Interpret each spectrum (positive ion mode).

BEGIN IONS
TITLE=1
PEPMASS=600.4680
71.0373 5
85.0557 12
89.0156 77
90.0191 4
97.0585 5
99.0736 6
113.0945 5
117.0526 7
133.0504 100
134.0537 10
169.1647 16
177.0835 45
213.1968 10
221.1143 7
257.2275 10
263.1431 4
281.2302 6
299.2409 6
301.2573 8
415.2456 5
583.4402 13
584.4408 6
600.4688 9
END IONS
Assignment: Mass differences fit NH3 to 583.4402. Fragments with one fitting formula: 133.0504 C6H5N4+. Retention 222 s.

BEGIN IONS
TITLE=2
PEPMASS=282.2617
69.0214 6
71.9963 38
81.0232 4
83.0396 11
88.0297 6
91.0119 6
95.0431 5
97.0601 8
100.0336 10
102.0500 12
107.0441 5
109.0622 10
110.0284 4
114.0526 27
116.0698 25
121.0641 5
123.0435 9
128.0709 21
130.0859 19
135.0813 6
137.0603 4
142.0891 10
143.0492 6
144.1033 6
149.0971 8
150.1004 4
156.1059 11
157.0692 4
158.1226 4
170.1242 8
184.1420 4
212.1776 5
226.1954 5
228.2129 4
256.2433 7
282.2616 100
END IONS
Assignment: Unknown. Retention 239 s.

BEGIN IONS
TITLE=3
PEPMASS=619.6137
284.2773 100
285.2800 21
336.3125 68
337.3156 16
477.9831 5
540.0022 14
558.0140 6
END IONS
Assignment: Reads as inorganic or metal-containing ion. A better scan would help confirm this. Estimated probability 0.78. Retention 249 s.

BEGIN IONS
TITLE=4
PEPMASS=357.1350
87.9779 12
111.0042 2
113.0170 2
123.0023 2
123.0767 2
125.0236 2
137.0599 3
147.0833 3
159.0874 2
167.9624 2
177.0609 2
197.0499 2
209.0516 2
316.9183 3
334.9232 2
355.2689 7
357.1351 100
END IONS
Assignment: Fragments with one fitting formula: 137.0599 C8H9O2+, 125.0236 C6H5O3+. Retention 284 s.

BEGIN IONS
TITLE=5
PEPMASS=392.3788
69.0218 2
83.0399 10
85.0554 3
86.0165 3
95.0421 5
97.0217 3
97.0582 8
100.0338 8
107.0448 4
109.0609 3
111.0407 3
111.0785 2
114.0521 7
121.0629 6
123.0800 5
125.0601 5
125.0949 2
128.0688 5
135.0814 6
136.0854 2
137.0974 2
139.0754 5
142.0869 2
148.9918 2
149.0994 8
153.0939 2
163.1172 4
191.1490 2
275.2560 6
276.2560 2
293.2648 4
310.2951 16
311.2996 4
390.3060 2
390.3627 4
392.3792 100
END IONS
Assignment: Fragments with one fitting formula: 139.0754 C8H11O2+, 125.0601 C7H9O2+, 123.0800 C8H11O+. Retention 287 s.

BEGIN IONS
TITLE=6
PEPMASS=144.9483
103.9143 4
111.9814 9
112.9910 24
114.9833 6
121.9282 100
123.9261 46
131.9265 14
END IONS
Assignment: Reads as inorganic or metal-containing ion. Estimated probability 0.80. Retention 294 s.

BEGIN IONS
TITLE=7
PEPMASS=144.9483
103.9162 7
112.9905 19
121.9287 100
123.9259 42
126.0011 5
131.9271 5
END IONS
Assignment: Reads as inorganic or metal-containing ion. Estimated probability 0.80. Retention 296 s.

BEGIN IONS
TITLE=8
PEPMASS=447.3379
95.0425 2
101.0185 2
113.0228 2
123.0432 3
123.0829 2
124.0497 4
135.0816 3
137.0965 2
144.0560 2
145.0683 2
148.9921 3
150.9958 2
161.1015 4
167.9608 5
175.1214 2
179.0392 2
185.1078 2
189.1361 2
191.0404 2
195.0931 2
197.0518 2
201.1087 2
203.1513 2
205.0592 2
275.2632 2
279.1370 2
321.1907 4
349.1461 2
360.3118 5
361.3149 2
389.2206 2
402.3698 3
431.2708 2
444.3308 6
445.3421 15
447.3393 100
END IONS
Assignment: Fragments with one fitting formula: 144.0560 C8H6N3+, 137.0965 C9H13O+, 113.0228 C5H5O3+. Retention 299 s.

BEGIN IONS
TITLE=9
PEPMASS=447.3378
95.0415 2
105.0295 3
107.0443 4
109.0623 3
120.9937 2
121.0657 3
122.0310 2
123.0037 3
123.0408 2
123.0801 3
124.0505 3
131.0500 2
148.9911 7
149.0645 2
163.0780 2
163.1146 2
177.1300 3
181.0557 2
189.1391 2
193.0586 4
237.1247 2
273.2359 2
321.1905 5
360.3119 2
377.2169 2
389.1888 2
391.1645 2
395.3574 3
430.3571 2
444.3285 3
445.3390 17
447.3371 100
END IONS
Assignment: Fragments with one fitting formula: 124.0505 C5H6N3O+, 123.0801 C8H11O+. Retention 300 s.

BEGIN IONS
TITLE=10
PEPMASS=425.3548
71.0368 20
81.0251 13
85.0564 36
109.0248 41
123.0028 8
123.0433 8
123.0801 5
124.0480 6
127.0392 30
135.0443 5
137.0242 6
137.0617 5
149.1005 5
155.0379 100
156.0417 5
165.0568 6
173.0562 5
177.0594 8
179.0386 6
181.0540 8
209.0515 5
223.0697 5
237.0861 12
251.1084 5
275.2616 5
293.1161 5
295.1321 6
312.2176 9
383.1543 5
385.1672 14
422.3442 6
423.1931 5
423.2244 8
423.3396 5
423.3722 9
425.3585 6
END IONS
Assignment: Fragments with one fitting formula: 173.0562 C6H9N2O4+, 127.0392 C6H7O3+, 123.0801 C8H11O+. Retention 301 s.

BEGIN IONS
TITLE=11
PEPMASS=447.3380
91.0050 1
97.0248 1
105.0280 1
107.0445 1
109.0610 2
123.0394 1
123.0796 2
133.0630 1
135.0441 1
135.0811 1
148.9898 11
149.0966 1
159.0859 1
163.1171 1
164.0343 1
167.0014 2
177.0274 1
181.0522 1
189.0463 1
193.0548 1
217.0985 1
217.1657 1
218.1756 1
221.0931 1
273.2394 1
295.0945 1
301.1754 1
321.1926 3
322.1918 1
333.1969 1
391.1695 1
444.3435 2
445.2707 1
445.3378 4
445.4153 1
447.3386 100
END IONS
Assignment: Fragments with one fitting formula: 149.0966 C10H13O+. Retention 304 s.

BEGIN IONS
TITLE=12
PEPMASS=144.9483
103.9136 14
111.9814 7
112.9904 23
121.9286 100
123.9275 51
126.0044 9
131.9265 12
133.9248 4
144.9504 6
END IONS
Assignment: Reads as inorganic or metal-containing ion. Estimated probability 0.80. Retention 318 s.

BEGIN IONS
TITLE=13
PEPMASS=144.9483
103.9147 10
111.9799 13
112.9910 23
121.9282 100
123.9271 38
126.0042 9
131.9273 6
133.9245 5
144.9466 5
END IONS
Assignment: Reads as inorganic or metal-containing ion. Estimated probability 0.80. Retention 320 s.

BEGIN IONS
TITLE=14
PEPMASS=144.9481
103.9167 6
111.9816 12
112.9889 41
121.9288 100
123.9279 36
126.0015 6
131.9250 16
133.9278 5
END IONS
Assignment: Reads as inorganic or metal-containing ion. Estimated probability 0.80. Retention 322 s.

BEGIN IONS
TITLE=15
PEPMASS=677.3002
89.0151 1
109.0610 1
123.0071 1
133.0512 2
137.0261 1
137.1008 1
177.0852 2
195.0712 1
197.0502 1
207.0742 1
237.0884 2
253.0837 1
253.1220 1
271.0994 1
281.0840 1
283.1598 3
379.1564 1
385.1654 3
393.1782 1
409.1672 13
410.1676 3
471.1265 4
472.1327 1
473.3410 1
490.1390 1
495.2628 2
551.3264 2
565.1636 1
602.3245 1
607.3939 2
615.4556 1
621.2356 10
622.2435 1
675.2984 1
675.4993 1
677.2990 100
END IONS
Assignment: Mass differences fit C4H8 to 621.2356. Fragments with one fitting formula: 133.0512 C6H5N4+. Retention 329 s.

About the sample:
Species: Pseudo-nitzschia multistriata
Mass spectrometer: impact HD
Study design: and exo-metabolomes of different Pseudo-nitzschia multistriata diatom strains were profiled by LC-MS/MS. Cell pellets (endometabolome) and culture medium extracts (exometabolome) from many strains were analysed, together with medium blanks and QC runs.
Extract: methanol; C18 solid phase extraction
Material: culture supernatant (exometabolome)
Study: Pseudo-nitzschia multistriata
